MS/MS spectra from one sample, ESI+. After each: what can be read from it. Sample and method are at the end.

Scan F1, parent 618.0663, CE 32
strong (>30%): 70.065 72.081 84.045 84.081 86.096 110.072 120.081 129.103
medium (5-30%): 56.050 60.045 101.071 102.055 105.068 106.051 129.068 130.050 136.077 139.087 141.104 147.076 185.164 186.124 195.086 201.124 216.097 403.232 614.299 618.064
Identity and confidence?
By mass alone: 147.076 C5H11N2O3+, 139.087 C7H11N2O+, 130.050 C5H8NO3+, 129.103 C6H13N2O+, 120.081 C8H10N+, 110.072 C5H8N3+, 102.055 C4H8NO2+, 101.071 C4H9N2O+, 86.096 C5H12N+, 84.081 C5H10N+, 84.045 C4H6NO+, 72.081 C4H10N+, 70.065 C4H8N+, 60.045 C2H6NO+. Commonly read as 120.081 (phenylalanine immonium), 110.072 (histidine immonium), 86.096 (leucine or isoleucine immonium), though other structures fit. Observed at 6.1 min.

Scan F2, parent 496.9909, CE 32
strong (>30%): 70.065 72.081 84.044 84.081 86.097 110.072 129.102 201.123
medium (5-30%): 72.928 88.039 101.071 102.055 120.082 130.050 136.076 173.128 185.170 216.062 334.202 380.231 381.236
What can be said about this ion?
By mass alone: 136.076 C8H10NO+, 130.050 C5H8NO3+, 129.102 C6H13N2O+, 102.055 C4H8NO2+, 101.071 C4H9N2O+, 86.097 C5H12N+, 84.081 C5H10N+, 84.044 C4H6NO+, 72.081 C4H10N+, 70.065 C4H8N+. Commonly read as 136.076 (tyrosine immonium), 86.097 (leucine or isoleucine immonium), 84.081 (lysine or pipecolate immonium), though other structures fit. The spectrum may be mixed. Observed at 6.1 min.

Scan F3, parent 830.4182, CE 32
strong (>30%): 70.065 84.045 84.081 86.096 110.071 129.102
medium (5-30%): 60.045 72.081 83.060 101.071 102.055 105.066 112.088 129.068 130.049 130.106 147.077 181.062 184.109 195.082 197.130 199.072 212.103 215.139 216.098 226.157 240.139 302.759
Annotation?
By mass alone: 147.077 C5H11N2O3+, 129.102 C6H13N2O+, 110.071 C5H8N3+, 105.066 C3H9N2O2+, 102.055 C4H8NO2+, 101.071 C4H9N2O+, 86.096 C5H12N+, 84.081 C5H10N+, 84.045 C4H6NO+, 83.060 C4H7N2+, 72.081 C4H10N+, 70.065 C4H8N+, 60.045 C2H6NO+. Commonly read as 110.071 (histidine immonium), 86.096 (leucine or isoleucine immonium), 84.081 (lysine or pipecolate immonium), though other structures fit. The spectrum may be mixed. Observed at 6.1 min.

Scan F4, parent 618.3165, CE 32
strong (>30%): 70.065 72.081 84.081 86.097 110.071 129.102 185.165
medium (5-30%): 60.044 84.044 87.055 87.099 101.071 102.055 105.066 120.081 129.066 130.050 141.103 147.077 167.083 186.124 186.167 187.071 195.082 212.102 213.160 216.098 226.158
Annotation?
By mass alone: 147.077 C5H11N2O3+, 141.103 C7H13N2O+, 130.050 C5H8NO3+, 129.102 C6H13N2O+, 129.066 C5H9N2O2+, 120.081 C8H10N+, 110.071 C5H8N3+, 105.066 C3H9N2O2+, 102.055 C4H8NO2+, 101.071 C4H9N2O+, 87.055 C3H7N2O+, 86.097 C5H12N+, 84.081 C5H10N+, 84.044 C4H6NO+, 72.081 C4H10N+, 70.065 C4H8N+, 60.044 C2H6NO+. Commonly read as 110.071 (histidine immonium), 86.097 (leucine or isoleucine immonium), 84.081 (lysine or pipecolate immonium), though other structures fit. The spectrum may be mixed. Observed at 6.1 min.

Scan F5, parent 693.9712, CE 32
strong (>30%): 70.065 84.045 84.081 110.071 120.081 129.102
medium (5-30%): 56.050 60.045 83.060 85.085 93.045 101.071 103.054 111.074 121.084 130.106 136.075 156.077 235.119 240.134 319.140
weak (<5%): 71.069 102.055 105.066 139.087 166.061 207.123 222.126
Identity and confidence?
By mass alone: 156.077 C6H10N3O2+, 136.075 C8H10NO+, 129.102 C6H13N2O+, 120.081 C8H10N+, 110.071 C5H8N3+, 103.054 C8H7+, 101.071 C4H9N2O+, 93.045 C5H5N2+, 84.081 C5H10N+, 84.045 C4H6NO+, 83.060 C4H7N2+, 70.065 C4H8N+, 60.045 C2H6NO+, 56.050 C3H6N+. Commonly read as 120.081 (phenylalanine immonium), 110.071 (histidine immonium), 84.081 (lysine or pipecolate immonium), though other structures fit. Observed at 6.2 min.

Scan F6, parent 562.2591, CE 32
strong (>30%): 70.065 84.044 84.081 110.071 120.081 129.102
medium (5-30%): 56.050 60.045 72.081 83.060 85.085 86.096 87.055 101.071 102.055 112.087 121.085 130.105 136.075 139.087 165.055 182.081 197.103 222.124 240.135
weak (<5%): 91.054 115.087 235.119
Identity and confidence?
By mass alone: 139.087 C7H11N2O+, 129.102 C6H13N2O+, 120.081 C8H10N+, 112.087 C5H10N3+, 110.071 C5H8N3+, 102.055 C4H8NO2+, 101.071 C4H9N2O+, 87.055 C3H7N2O+, 86.096 C5H12N+, 84.081 C5H10N+, 84.044 C4H6NO+, 83.060 C4H7N2+, 72.081 C4H10N+, 70.065 C4H8N+, 60.045 C2H6NO+, 56.050 C3H6N+. Commonly read as 120.081 (phenylalanine immonium), 110.071 (histidine immonium), 86.096 (leucine or isoleucine immonium), though other structures fit. Tentative formulas, best first: C24H40N3O12+ 0.16. Observed at 6.2 min.

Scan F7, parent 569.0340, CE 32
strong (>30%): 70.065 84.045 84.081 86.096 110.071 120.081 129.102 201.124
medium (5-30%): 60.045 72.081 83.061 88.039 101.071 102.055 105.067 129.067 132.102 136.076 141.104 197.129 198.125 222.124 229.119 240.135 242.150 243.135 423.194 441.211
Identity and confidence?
By mass alone: 136.076 C8H10NO+, 132.102 C6H14NO2+, 129.102 C6H13N2O+, 120.081 C8H10N+, 110.071 C5H8N3+, 102.055 C4H8NO2+, 101.071 C4H9N2O+, 88.039 C3H6NO2+, 86.096 C5H12N+, 84.081 C5H10N+, 84.045 C4H6NO+, 83.061 C4H7N2+, 72.081 C4H10N+, 70.065 C4H8N+, 60.045 C2H6NO+. Commonly read as 136.076 (tyrosine immonium), 120.081 (phenylalanine immonium), 110.071 (histidine immonium), though other structures fit. The spectrum may be mixed. Observed at 6.2 min.

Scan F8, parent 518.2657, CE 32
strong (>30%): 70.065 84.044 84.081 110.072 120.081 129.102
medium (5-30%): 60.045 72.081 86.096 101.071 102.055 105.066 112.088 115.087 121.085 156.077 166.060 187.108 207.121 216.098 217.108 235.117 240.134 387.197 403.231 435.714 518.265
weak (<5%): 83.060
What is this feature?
By mass alone: 156.077 C6H10N3O2+, 129.102 C6H13N2O+, 120.081 C8H10N+, 115.087 C5H11N2O+, 110.072 C5H8N3+, 105.066 C3H9N2O2+, 102.055 C4H8NO2+, 101.071 C4H9N2O+, 86.096 C5H12N+, 84.081 C5H10N+, 84.044 C4H6NO+, 72.081 C4H10N+, 70.065 C4H8N+, 60.045 C2H6NO+. Commonly read as 120.081 (phenylalanine immonium), 110.072 (histidine immonium), 84.081 (lysine or pipecolate immonium), though other structures fit. Tentative formulas, best first: C30H36N3O5+ 0.11. The spectrum may be mixed. Observed at 6.2 min.

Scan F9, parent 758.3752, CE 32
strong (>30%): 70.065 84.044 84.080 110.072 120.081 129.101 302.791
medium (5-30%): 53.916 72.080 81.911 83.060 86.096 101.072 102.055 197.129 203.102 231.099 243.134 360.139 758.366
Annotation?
By mass alone: 120.081 C8H10N+, 102.055 C4H8NO2+, 101.072 C4H9N2O+, 86.096 C5H12N+, 84.080 C5H10N+, 84.044 C4H6NO+, 83.060 C4H7N2+, 72.080 C4H10N+, 70.065 C4H8N+. Commonly read as 120.081 (phenylalanine immonium), 86.096 (leucine or isoleucine immonium), 84.080 (lysine or pipecolate immonium), though other structures fit. The spectrum may be mixed. Observed at 6.2 min.

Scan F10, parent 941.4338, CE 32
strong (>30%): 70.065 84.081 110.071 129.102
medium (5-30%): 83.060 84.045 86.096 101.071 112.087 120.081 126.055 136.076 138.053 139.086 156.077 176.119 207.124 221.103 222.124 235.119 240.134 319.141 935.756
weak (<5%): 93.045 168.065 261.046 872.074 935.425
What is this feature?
By mass alone: 156.077 C6H10N3O2+, 139.086 C7H11N2O+, 136.076 C8H10NO+, 129.102 C6H13N2O+, 126.055 C6H8NO2+, 120.081 C8H10N+, 112.087 C5H10N3+, 110.071 C5H8N3+, 101.071 C4H9N2O+, 86.096 C5H12N+, 84.081 C5H10N+, 84.045 C4H6NO+, 83.060 C4H7N2+, 70.065 C4H8N+. Commonly read as 120.081 (phenylalanine immonium), 110.071 (histidine immonium), 84.081 (lysine or pipecolate immonium), though other structures fit. Observed at 6.2 min.

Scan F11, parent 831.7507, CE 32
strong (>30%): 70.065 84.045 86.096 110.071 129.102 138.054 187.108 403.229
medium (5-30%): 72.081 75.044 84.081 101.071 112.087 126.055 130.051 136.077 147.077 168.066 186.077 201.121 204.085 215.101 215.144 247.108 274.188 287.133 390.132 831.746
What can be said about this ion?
By mass alone: 168.066 C8H10NO3+, 147.077 C5H11N2O3+, 126.055 C6H8NO2+, 110.071 C5H8N3+, 101.071 C4H9N2O+, 86.096 C5H12N+, 84.081 C5H10N+, 84.045 C4H6NO+, 75.044 C3H7O2+, 72.081 C4H10N+, 70.065 C4H8N+. Commonly read as 110.071 (histidine immonium), 86.096 (leucine or isoleucine immonium), 84.081 (lysine or pipecolate immonium), though other structures fit. Observed at 6.2 min.

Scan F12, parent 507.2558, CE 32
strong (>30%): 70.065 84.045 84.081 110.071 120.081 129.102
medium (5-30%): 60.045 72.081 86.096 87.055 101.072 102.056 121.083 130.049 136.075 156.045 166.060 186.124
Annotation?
By mass alone: 120.081 C8H10N+, 110.071 C5H8N3+, 87.055 C3H7N2O+, 86.096 C5H12N+, 84.081 C5H10N+, 84.045 C4H6NO+, 72.081 C4H10N+, 70.065 C4H8N+, 60.045 C2H6NO+. Commonly read as 120.081 (phenylalanine immonium), 110.071 (histidine immonium), 86.096 (leucine or isoleucine immonium), though other structures fit. Observed at 6.2 min.

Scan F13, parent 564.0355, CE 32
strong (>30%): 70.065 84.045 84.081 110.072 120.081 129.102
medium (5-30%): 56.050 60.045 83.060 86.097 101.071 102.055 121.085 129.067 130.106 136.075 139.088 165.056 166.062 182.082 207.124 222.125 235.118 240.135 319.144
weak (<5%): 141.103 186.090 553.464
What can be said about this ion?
By mass alone: 129.102 C6H13N2O+, 120.081 C8H10N+, 110.072 C5H8N3+, 102.055 C4H8NO2+, 101.071 C4H9N2O+, 86.097 C5H12N+, 84.081 C5H10N+, 84.045 C4H6NO+, 83.060 C4H7N2+, 70.065 C4H8N+, 60.045 C2H6NO+, 56.050 C3H6N+. Commonly read as 120.081 (phenylalanine immonium), 110.072 (histidine immonium), 86.097 (leucine or isoleucine immonium), though other structures fit. The spectrum may be mixed. Observed at 6.2 min.

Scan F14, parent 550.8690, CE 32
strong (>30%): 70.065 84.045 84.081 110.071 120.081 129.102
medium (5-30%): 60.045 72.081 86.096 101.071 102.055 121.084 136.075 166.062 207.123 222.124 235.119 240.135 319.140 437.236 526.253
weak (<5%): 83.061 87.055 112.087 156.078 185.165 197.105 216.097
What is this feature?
By mass alone: 129.102 C6H13N2O+, 120.081 C8H10N+, 110.071 C5H8N3+, 102.055 C4H8NO2+, 101.071 C4H9N2O+, 86.096 C5H12N+, 84.081 C5H10N+, 84.045 C4H6NO+, 72.081 C4H10N+, 70.065 C4H8N+, 60.045 C2H6NO+. Commonly read as 120.081 (phenylalanine immonium), 110.071 (histidine immonium), 86.096 (leucine or isoleucine immonium), though other structures fit. The spectrum may be mixed. Observed at 6.2 min.

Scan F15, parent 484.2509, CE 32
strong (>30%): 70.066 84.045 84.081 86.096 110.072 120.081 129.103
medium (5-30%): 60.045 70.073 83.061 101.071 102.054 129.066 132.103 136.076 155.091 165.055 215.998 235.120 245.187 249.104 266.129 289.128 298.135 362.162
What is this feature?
By mass alone: 136.076 C8H10NO+, 132.103 C6H14NO2+, 129.066 C5H9N2O2+, 120.081 C8H10N+, 110.072 C5H8N3+, 101.071 C4H9N2O+, 86.096 C5H12N+, 84.081 C5H10N+, 84.045 C4H6NO+, 83.061 C4H7N2+, 70.066 C4H8N+, 60.045 C2H6NO+. Commonly read as 136.076 (tyrosine immonium), 120.081 (phenylalanine immonium), 110.072 (histidine immonium), though other structures fit. The spectrum may be mixed. Observed at 6.2 min.

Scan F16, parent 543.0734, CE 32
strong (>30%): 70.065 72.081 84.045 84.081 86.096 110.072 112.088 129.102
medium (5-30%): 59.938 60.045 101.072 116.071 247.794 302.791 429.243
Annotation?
By mass alone: 129.102 C6H13N2O+, 116.071 C5H10NO2+, 110.072 C5H8N3+, 86.096 C5H12N+, 84.081 C5H10N+, 84.045 C4H6NO+, 72.081 C4H10N+, 70.065 C4H8N+, 60.045 C2H6NO+. Commonly read as 110.072 (histidine immonium), 86.096 (leucine or isoleucine immonium), 84.081 (lysine or pipecolate immonium), though other structures fit. The spectrum may be mixed. Observed at 6.2 min.

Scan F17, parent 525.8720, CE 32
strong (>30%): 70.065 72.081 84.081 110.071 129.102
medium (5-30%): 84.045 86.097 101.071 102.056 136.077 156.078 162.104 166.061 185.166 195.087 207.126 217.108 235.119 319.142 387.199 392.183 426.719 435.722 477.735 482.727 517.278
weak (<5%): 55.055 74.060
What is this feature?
By mass alone: 129.102 C6H13N2O+, 110.071 C5H8N3+, 102.056 C4H8NO2+, 101.071 C4H9N2O+, 86.097 C5H12N+, 84.081 C5H10N+, 84.045 C4H6NO+, 72.081 C4H10N+, 70.065 C4H8N+. Commonly read as 110.071 (histidine immonium), 86.097 (leucine or isoleucine immonium), 84.081 (lysine or pipecolate immonium), though other structures fit. The spectrum may be mixed. Observed at 6.2 min.

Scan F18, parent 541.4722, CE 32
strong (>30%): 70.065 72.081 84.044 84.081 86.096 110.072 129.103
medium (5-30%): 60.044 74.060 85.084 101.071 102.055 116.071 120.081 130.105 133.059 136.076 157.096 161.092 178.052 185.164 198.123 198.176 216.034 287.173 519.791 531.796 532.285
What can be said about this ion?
Tentative formulas, best first: C35H61N2O2+ 0.50. The first would be C35H60N2O2 as [M+H]+. Under C35H61N2O2+: peaks explained: 185.164 C10H21N2O+, 136.076 C8H10NO+, 129.103 C6H13N2O+, 120.081 C8H10N+, 116.071 C5H10NO2+, 102.055 C4H8NO2+, 101.071 C4H9N2O+, 86.096 C5H12N+, 84.081 C5H10N+, 84.044 C4H6NO+, 74.060 C3H8NO+, 72.081 C4H10N+, 70.065 C4H8N+, 60.044 C2H6NO+. The spectrum may be mixed. Observed at 6.2 min.

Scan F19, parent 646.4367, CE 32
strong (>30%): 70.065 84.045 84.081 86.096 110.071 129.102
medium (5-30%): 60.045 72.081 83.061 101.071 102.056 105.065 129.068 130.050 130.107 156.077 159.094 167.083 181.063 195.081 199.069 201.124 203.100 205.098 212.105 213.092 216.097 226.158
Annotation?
By mass alone: 156.077 C6H10N3O2+, 130.050 C5H8NO3+, 129.102 C6H13N2O+, 110.071 C5H8N3+, 105.065 C3H9N2O2+, 102.056 C4H8NO2+, 101.071 C4H9N2O+, 86.096 C5H12N+, 84.081 C5H10N+, 84.045 C4H6NO+, 83.061 C4H7N2+, 72.081 C4H10N+, 70.065 C4H8N+, 60.045 C2H6NO+. Commonly read as 110.071 (histidine immonium), 86.096 (leucine or isoleucine immonium), 84.081 (lysine or pipecolate immonium), though other structures fit. Observed at 6.2 min.

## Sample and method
Acquired on: Thermo Q Exactive HF-X Orbitrap
Run type: pooled QC
Sample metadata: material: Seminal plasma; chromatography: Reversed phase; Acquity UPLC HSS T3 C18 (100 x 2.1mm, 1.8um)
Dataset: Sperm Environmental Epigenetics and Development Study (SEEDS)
